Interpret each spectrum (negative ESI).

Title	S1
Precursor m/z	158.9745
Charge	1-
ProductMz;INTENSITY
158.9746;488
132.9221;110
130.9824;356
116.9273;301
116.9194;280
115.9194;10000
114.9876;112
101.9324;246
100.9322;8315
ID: Reads as inorganic or metal-containing ion. tR 38.6 min. Collision energy 21.5.

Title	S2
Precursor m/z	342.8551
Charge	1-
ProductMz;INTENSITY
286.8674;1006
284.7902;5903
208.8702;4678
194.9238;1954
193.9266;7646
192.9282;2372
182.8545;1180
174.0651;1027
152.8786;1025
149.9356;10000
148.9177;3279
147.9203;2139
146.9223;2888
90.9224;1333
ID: Reads as inorganic or metal-containing ion. tR 38.6 min. Collision energy 21.5.

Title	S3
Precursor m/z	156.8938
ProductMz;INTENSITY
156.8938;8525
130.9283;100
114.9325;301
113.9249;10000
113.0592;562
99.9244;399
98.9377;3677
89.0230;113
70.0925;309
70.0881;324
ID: Reads as inorganic or metal-containing ion. The spectrum may be mixed. tR 38.6 min. Collision energy 21.5.

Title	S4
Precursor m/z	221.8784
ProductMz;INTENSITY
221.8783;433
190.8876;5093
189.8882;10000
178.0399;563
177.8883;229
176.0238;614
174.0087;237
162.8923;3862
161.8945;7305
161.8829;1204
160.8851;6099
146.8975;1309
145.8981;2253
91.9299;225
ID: Reads as inorganic or metal-containing ion. tR 38.5 min. Collision energy 21.5.

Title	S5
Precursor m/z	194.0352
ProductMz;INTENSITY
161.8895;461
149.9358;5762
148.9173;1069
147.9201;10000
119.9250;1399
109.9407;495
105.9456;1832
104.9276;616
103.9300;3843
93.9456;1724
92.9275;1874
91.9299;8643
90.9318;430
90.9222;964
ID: Reads as inorganic or metal-containing ion. The spectrum may be mixed. tR 38.6 min. Collision energy 21.5.

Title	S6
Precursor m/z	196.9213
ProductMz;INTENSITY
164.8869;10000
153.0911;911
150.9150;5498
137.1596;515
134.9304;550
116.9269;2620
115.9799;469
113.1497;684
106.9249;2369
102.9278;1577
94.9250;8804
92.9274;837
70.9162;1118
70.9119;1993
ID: Reads as inorganic or metal-containing ion. The spectrum may be mixed. tR 38.6 min. Collision energy 21.5.

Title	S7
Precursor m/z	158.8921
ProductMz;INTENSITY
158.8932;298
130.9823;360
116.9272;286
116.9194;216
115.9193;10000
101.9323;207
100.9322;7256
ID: Reads as inorganic or metal-containing ion. The spectrum may be mixed. tR 38.6 min. Collision energy 21.5.

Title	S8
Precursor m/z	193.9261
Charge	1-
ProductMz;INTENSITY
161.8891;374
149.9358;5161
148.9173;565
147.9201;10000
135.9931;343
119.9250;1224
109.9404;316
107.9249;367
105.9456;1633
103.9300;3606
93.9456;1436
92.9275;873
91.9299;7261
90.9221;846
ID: Reads as inorganic or metal-containing ion. tR 38.6 min. Collision energy 21.5.

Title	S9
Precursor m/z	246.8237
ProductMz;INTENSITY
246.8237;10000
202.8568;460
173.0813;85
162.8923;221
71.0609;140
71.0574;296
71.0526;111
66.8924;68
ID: Reads as inorganic or metal-containing ion. This scan alone may not settle the call. tR 38.6 min. Collision energy 21.5.

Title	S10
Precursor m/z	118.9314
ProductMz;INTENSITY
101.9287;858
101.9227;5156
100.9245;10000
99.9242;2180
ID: Reads as inorganic or metal-containing ion. The spectrum may be mixed. tR 38.6 min. Collision energy 21.5.

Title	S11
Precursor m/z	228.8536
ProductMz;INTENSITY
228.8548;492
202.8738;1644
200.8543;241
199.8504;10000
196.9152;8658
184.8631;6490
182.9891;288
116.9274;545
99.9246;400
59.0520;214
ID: Reads as inorganic or metal-containing ion. The spectrum may be mixed. tR 38.6 min. Collision energy 21.5.

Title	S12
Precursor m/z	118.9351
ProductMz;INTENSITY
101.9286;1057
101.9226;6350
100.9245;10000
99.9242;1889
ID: Reads as inorganic or metal-containing ion. This scan alone may not settle the call. The spectrum may be mixed. tR 38.6 min. Collision energy 21.5.

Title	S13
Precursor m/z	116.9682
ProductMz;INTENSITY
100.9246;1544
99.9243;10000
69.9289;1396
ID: Reads as inorganic or metal-containing ion. The spectrum may be mixed. tR 38.6 min. Collision energy 21.5.

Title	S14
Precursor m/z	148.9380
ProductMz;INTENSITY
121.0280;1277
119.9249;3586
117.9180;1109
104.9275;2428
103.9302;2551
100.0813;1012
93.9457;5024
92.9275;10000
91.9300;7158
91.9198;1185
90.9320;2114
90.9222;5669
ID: Reads as inorganic or metal-containing ion. The spectrum may be mixed. tR 38.6 min. Collision energy 21.5.

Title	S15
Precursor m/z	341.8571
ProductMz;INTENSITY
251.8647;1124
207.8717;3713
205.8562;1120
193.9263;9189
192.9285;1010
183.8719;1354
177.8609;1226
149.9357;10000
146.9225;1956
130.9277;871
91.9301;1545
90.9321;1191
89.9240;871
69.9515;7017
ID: Reads as inorganic or metal-containing ion. tR 38.6 min. Collision energy 21.5.

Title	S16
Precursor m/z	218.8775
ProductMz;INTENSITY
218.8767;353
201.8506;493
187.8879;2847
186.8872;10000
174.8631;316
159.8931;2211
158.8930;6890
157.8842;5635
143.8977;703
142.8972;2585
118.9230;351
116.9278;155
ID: Reads as inorganic or metal-containing ion. tR 38.6 min. Collision energy 21.5.

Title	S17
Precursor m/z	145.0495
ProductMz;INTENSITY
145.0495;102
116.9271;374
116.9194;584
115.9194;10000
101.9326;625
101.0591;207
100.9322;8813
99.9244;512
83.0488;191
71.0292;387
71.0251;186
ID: Reads as inorganic or metal-containing ion. The spectrum may be mixed. tR 38.5 min. Collision energy 21.5.

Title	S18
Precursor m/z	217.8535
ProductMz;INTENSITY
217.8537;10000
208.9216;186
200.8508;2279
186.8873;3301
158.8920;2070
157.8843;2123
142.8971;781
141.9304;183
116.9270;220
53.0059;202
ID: Reads as inorganic or metal-containing ion. tR 38.6 min. Collision energy 21.5.

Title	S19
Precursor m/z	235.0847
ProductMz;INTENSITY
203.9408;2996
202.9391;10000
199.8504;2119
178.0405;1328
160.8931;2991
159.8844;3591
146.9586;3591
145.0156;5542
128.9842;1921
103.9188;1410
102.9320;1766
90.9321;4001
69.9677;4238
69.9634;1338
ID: Reads as inorganic or metal-containing ion. This scan alone may not settle the call. tR 38.5 min. Collision energy 21.5.

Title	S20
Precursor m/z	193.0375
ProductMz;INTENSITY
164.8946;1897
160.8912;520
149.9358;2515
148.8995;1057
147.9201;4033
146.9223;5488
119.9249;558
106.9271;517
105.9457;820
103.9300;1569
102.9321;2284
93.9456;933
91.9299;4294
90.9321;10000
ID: Reads as inorganic or metal-containing ion. The spectrum may be mixed. tR 38.6 min. Collision energy 21.5.

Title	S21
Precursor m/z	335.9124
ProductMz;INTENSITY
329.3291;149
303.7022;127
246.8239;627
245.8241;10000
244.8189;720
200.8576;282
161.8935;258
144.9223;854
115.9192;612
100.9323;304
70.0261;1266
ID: Reads as inorganic or metal-containing ion. The spectrum may be mixed. tR 38.6 min. Collision energy 21.5.

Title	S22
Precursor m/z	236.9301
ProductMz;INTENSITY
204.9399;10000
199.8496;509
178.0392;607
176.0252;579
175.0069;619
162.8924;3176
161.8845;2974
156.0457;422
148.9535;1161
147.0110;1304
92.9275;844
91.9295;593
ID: Reads as inorganic or metal-containing ion. tR 38.6 min. Collision energy 21.5.

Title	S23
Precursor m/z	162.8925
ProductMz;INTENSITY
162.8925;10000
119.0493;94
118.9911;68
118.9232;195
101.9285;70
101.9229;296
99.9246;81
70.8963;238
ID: Reads as inorganic or metal-containing ion. tR 38.5 min. Collision energy 21.5.

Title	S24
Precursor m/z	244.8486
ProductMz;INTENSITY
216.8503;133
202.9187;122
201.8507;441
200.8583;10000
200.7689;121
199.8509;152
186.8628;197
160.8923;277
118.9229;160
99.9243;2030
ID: Reads as inorganic or metal-containing ion. This scan alone may not settle the call. tR 38.5 min. Collision energy 21.5.

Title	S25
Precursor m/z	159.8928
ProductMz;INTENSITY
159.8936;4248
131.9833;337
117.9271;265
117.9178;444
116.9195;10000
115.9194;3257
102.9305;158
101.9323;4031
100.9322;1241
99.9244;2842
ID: Reads as inorganic or metal-containing ion. The spectrum may be mixed. tR 38.5 min. Collision energy 21.5.

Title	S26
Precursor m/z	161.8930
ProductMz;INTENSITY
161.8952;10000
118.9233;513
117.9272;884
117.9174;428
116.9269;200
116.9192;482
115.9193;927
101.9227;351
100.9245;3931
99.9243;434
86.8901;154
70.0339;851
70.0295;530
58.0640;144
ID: Reads as inorganic or metal-containing ion. The spectrum may be mixed. tR 38.5 min. Collision energy 21.5.

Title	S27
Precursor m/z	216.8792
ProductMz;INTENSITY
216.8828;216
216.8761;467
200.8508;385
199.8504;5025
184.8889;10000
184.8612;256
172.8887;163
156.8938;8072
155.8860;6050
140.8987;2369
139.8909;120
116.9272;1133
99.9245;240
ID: Reads as inorganic or metal-containing ion. tR 38.6 min. Collision energy 21.5.

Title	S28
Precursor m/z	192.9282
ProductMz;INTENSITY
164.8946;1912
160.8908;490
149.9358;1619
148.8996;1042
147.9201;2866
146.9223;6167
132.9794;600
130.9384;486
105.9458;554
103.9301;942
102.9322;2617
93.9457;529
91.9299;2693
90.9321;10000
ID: Reads as inorganic or metal-containing ion. tR 38.6 min. Collision energy 21.5.

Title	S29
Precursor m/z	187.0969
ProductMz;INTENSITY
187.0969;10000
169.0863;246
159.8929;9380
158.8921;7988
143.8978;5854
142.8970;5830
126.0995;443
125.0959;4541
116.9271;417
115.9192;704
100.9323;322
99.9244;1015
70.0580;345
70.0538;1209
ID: Reads as inorganic or metal-containing ion. This scan alone may not settle the call. The spectrum may be mixed. tR 38.6 min. Collision energy 21.5.

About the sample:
Organism or sample type: Solanum lycopersicum
Instrument: Thermo Q Exactive Plus Orbitrap
Extract: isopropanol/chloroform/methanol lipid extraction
Strain: Moneymaker
Treatment: control (no waterlogging)
Material: roots
Method: C30 reversed phase, negative mode
Dataset: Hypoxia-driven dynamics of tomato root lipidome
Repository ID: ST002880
